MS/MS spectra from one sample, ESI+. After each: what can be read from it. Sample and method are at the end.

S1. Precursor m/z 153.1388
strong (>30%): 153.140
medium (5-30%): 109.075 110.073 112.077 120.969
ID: Tentative composition C9H17N2+. Elutes at 598 s.

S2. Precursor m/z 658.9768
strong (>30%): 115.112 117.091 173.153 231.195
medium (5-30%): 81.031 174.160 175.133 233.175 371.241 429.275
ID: Small ions: 174.160 C8H20N3O+. Elutes at 540 s.

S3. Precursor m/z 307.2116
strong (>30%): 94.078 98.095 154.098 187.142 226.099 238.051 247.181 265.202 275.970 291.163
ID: Mass differences fit C2H2O to 265.202. Small ions: 98.095 C6H12N+. Elutes at 228 s.

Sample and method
Organism or sample type: Homo sapiens
Acquired on: maXis
Sample: clinical group: healthy; method: reverse phase C18, positive ESI, Maxis Impact II; time: Week 6; material: skin swab, chest
Study: Lululemon clothes study
